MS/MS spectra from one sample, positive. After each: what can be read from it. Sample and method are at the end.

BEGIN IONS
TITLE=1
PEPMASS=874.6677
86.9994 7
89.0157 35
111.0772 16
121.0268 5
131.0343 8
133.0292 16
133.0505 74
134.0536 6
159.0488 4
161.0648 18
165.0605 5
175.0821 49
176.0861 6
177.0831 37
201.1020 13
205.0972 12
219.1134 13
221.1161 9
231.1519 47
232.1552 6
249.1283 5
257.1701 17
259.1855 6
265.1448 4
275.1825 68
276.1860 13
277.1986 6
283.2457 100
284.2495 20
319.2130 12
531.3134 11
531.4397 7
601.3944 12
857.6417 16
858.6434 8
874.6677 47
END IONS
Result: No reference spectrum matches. No confident formula. Precursor loses NH3 to 857.6417. By mass alone: 131.0343 C5H7O4+. Observed at 5.1 min.

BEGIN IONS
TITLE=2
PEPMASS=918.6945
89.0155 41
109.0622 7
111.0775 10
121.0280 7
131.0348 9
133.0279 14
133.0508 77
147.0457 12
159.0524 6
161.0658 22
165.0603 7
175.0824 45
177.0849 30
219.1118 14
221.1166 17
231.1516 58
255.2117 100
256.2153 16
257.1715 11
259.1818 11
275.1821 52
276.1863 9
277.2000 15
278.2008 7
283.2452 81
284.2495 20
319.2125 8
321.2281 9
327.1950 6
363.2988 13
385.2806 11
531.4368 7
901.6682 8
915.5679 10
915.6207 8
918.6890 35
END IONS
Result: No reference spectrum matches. No confident formula. By mass alone: 121.0280 C7H5O2+. Observed at 5.1 min.

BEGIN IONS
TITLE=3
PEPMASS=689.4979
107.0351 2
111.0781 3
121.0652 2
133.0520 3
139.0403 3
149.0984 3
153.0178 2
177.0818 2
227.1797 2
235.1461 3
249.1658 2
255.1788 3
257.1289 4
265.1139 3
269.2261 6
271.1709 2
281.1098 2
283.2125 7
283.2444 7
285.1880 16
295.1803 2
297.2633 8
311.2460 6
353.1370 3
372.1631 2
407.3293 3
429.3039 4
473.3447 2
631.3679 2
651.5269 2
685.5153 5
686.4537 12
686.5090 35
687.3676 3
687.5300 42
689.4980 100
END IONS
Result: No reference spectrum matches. No confident formula. By mass alone: 121.0652 C8H9O+, 107.0351 C4H3N4+. Observed at 5.2 min.

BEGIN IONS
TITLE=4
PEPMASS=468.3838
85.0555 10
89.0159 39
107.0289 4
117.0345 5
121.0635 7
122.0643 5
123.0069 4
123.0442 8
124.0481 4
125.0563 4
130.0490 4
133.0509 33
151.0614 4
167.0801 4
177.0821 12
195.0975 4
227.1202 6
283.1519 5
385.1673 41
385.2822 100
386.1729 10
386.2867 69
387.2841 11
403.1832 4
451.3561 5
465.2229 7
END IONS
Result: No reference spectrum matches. No confident formula. By mass alone: 123.0442 C7H7O2+. Observed at 5.3 min.

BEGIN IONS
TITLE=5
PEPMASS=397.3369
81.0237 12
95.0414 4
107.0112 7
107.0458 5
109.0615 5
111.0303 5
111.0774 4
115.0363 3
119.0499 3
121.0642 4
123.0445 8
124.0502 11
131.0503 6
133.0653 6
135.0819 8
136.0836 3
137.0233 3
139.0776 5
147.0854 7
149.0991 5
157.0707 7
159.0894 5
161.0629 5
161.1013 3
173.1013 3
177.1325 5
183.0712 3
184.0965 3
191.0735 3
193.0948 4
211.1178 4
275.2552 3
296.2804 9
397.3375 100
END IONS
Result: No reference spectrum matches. No confident formula. By mass alone: 124.0502 C5H6N3O+, 123.0445 C7H7O2+. Observed at 5.5 min.

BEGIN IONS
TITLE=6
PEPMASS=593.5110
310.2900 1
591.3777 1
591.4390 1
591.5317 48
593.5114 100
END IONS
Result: Likely inorganic or metal-containing ion. Estimated probability 0.65. Observed at 8.3 min.

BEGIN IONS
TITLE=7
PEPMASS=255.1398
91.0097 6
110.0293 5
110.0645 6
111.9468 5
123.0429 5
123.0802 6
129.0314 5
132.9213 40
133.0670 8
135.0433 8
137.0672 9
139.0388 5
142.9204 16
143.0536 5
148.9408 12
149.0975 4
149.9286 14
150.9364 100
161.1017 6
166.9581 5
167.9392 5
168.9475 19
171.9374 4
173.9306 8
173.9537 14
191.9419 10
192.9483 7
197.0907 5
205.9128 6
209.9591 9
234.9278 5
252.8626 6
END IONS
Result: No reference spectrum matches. No confident formula. By mass alone: 123.0802 C8H11O+. Observed at 10.0 min.

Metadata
Sample origin: Pseudo-nitzschia multistriata
Mass spectrometer: impact HD
Extract: methanol; C18 solid phase extraction
Material: culture supernatant (exometabolome)
Project: Pseudo-nitzschia multistriata
Keywords: Pseudo-nitzschia, Natural Products, Endometabolome, Exometabolome
Accession: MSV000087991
